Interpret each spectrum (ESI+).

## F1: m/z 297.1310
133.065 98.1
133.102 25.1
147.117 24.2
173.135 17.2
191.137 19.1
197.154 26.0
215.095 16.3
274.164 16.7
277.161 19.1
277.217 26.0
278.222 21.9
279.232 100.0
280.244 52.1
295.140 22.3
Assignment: Small ions: 147.117 C11H15+, 133.102 C10H13+. No formula scored well. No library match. Retention 5.7 min.

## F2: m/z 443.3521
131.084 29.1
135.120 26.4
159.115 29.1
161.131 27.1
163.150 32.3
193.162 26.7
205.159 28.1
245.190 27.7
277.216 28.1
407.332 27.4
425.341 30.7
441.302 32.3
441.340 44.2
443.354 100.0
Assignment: Best ion formula, uncertain: C29H47O3+. Retention 5.5 min.

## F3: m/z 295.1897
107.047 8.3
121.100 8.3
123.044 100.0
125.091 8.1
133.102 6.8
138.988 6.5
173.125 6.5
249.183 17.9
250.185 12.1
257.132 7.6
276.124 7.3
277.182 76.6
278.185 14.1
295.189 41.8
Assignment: C17H27O4+; most likely C17H26O4 as [M+H]+. No structure assigned. Retention 5.4 min.
Peak assignments: 121.100 C9H13+; 123.044 C7H7O2+; 133.102 C10H13+; 249.183 C16H25O2+ (loss of CH2O2); 277.182 C17H25O3+ (loss of H2O); 295.189 C17H27O4+ precursor
Possible structures for C17H26O4 [M+H]+ (probability): 11-(3,4-dihydroxyphenyl)undecanoic acid, O=C(O)CCCCCCCCCCc1ccc(O)c(O)c1 10%; 11-(2,5-dihydroxyphenyl)undecanoic acid, O=C(O)CCCCCCCCCCc1cc(O)ccc1O 4%; 2-decyl-4,6-dihydroxybenzoic acid, CCCCCCCCCCc1cc(O)cc(O)c1C(=O)O 3%; not listed 83%

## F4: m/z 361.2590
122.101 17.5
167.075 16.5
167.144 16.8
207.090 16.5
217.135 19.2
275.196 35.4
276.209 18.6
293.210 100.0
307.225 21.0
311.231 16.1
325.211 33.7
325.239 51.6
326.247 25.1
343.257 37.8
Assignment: Best ion formula, uncertain: C19H37O6+. Some main peaks are unassigned, so the spectrum may be mixed. Retention 5.3 min.

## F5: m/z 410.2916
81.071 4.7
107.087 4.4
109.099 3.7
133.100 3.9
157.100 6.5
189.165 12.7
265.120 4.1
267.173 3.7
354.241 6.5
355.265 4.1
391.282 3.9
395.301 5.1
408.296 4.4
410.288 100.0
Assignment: Best ion formula, uncertain: C23H40NO5+. Retention 5.7 min.

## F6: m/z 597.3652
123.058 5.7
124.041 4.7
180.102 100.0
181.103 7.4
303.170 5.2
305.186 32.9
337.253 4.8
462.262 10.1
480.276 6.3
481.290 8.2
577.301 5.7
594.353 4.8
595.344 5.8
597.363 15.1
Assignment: [M+H]+ of C33H48N4O6, probably Stercobilinogen, CCC1C(=O)NC(Cc2[nH]c(Cc3[nH]c(CC4NC(=O)C(C)C4CC)c(C)c3CCC(=O)O)c(CCC(=O)O)c2C)C1C. Retention 5.6 min.
Peak assignments: 180.102 C10H14NO2+; 303.170 C17H23N2O3+; 305.186 C17H25N2O3+; 337.253 C24H33O+; 480.276 C29H38NO5+; 597.363 C33H49N4O6+ precursor
Possible structures for C33H48N4O6 [M+H]+ (probability): Stercobilinogen, CCC1C(=O)NC(Cc2[nH]c(Cc3[nH]c(CC4NC(=O)C(C)C4CC)c(C)c3CCC(=O)O)c(CCC(=O)O)c2C)C1C 72%; not listed 28%

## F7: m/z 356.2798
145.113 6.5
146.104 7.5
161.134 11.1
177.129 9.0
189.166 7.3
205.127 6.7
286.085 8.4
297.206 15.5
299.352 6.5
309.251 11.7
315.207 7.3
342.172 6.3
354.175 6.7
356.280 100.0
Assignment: Best ion formula, uncertain: C20H38NO4+. Retention 5.6 min.

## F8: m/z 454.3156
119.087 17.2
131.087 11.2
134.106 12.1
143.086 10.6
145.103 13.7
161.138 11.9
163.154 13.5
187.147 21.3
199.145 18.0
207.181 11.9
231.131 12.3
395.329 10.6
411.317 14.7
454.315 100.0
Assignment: Best ion formula, uncertain: C25H44NO6+. Retention 5.4 min.

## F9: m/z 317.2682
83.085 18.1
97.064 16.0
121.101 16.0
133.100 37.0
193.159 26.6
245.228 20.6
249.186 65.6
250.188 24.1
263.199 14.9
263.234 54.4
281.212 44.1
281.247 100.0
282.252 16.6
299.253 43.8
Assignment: Best ion formula, uncertain: C18H37O4+. Some main peaks are unassigned, so the spectrum may be mixed. Retention 5.6 min.

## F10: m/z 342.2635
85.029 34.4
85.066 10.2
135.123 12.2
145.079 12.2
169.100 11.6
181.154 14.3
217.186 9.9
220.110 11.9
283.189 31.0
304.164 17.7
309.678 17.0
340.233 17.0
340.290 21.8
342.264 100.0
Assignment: Best ion formula, uncertain: C19H36NO4+. Retention 5.5 min.

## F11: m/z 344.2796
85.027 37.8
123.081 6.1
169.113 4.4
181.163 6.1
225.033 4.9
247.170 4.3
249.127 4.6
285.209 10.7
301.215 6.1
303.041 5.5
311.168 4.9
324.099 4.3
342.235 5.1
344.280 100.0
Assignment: Best ion formula, uncertain: C19H38NO4+. Retention 5.7 min.

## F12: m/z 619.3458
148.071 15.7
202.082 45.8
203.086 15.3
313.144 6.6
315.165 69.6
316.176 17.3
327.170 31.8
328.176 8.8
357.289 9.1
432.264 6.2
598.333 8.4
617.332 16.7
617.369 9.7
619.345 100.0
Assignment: Tentatively Stercobilinogen, CCC1C(=O)NC(Cc2[nH]c(Cc3[nH]c(CC4NC(=O)C(C)C4CC)c(C)c3CCC(=O)O)c(CCC(=O)O)c2C)C1C (C33H48N4O6, [M+Na]+). Likely class: Tetrapyrroles and derivatives. This scan alone may not settle the call. Retention 5.6 min.
Peak assignments: 148.071 C4H10N3O3+; 202.082 C7H12N3O4+; 619.345 C33H48N4NaO6+ precursor
Possible structures for C33H48N4O6 [M+Na]+ (probability): Stercobilinogen, CCC1C(=O)NC(Cc2[nH]c(Cc3[nH]c(CC4NC(=O)C(C)C4CC)c(C)c3CCC(=O)O)c(CCC(=O)O)c2C)C1C 63%; not listed 37%

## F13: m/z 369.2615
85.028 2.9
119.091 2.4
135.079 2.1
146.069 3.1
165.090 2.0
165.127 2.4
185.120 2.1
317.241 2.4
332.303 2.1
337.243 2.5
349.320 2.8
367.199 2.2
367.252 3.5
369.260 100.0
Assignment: Best ion formula, uncertain: C19H38NaO5+. Another ion of the same compound would help confirm this. Retention 5.4 min.

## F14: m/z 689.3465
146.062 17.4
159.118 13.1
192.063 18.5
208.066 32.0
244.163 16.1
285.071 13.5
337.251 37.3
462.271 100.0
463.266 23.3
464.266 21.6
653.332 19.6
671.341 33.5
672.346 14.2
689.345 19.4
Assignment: Small ions: 159.118 C12H15+. No formula scored well. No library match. Retention 5.4 min.

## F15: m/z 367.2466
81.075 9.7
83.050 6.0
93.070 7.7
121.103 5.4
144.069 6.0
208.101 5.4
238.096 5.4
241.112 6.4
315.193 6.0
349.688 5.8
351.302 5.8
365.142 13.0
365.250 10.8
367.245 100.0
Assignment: Best ion formula, uncertain: C21H35O5+. This spectrum alone may not be enough to confirm it. Retention 5.5 min.

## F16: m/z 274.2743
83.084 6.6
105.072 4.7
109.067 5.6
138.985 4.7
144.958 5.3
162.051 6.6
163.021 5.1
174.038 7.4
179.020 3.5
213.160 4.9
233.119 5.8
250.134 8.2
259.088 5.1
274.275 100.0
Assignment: Best ion formula, uncertain: C16H36NO2+. Retention 5.4 min.

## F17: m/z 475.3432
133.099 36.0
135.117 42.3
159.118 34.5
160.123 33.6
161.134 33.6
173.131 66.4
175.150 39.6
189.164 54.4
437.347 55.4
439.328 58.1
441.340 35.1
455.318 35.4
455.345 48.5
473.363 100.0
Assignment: Best ion formula, uncertain: C29H47O5+. Retention 5.5 min.

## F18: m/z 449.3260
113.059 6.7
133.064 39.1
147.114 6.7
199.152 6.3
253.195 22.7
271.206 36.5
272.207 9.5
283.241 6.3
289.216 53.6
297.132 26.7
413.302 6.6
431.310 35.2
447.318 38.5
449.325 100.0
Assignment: Best ion formula, uncertain: C27H45O5+. This scan alone may not settle the call. Retention 5.7 min.

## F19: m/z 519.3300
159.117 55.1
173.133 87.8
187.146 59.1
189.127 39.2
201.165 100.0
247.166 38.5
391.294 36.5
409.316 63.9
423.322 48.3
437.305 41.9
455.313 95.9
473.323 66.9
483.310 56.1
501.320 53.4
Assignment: Composition C30H47O7+; not identified further. Retention 5.3 min.

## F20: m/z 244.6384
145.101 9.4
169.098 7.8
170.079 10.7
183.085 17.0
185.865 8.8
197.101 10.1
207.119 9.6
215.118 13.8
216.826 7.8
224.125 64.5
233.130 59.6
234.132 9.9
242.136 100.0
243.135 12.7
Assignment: No formula scored well. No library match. Retention 5.3 min.

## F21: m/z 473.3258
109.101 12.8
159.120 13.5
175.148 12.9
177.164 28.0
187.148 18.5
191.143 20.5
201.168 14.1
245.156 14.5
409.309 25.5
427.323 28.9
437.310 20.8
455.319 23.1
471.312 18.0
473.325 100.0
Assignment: C29H45O5+; most likely C29H44O5 as [M+H]+. No structure assigned. Retention 5.2 min.

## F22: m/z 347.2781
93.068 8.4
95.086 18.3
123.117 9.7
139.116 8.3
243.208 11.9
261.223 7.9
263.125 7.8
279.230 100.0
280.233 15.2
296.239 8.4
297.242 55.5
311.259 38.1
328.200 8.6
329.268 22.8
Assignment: Best ion formula, uncertain: C19H39O5+. This scan alone may not settle the call. Retention 5.4 min.
Peak assignments: 95.086 C7H11+; 123.117 C9H15+; 261.223 C18H29O+ (loss of CH10O4); 279.230 C18H31O2+ (loss of CH8O3); 297.242 C18H33O3+ (loss of CH6O2); 311.259 C19H35O3+ (loss of 2 H2O); 329.268 C19H37O4+ (loss of H2O)
Possible structures for C19H38O5 [M+H]+ (probability): methyl 9,10,18-trihydroxyoctadecanoate, COC(=O)CCCCCCCC(O)C(O)CCCCCCCCO 14%; methyl 9,10,12-trihydroxyoctadecanoate, CCCCCCC(O)CC(O)C(O)CCCCCCCC(=O)OC 8%; methyl 11,12,13-trihydroxyoctadecanoate, CCCCCC(O)C(O)C(O)CCCCCCCCCC(=O)OC 4%; methyl 9,10,13-trihydroxyoctadecanoate, CCCCCC(O)CCC(O)C(O)CCCCCCCC(=O)OC 3%; methyl 9,10,11-trihydroxyoctadecanoate, CCCCCCCC(O)C(O)C(O)CCCCCCCC(=O)OC 3%; not listed 68%

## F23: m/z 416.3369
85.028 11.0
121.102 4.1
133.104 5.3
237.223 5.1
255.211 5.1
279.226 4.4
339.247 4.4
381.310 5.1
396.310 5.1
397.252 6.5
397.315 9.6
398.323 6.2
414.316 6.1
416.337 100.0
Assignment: C23H46NO5+; most likely C23H45NO5 as [M+H]+. No structure assigned. Retention 5.5 min.

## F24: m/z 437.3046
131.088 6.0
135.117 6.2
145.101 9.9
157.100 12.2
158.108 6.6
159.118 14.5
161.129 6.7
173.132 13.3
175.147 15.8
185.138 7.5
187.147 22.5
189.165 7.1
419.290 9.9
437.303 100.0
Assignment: Best ion formula, uncertain: C29H41O3+. Retention 5.2 min.

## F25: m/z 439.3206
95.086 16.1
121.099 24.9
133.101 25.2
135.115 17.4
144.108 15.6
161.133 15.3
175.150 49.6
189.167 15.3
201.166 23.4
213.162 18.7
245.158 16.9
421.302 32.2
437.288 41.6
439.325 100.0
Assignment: Small ions: 161.133 C12H17+, 95.086 C7H11+. No formula scored well. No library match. Retention 5.4 min.

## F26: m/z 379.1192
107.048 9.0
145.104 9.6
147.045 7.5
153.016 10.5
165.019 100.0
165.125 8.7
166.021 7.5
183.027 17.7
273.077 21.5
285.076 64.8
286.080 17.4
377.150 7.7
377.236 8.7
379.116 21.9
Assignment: No formula scored well. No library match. Retention 5.5 min.

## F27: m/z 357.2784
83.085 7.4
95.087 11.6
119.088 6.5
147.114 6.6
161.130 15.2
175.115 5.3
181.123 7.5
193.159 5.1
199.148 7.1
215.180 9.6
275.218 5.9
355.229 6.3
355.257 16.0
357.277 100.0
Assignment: Composition C24H37O2+; not identified further. This scan alone may not settle the call. Retention 5.5 min.

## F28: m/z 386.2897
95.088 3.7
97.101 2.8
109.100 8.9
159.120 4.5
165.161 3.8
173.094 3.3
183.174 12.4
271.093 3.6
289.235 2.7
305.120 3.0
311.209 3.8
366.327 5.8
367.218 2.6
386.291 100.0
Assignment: Best ion formula, uncertain: C21H40NO5+. Retention 5.5 min.

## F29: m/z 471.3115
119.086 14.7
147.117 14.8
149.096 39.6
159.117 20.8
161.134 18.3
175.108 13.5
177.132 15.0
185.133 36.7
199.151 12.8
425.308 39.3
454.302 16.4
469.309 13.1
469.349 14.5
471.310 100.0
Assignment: Composition C29H43O5+; not identified further. Retention 5.5 min.

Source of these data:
Sample origin: Mus musculus
Mass spectrometer: Bruker impact HD (Q-TOF)
Preparation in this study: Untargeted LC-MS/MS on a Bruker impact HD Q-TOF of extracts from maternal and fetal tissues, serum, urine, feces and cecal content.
This injection: material: cecum; time: embryonic day 17.5
Dataset: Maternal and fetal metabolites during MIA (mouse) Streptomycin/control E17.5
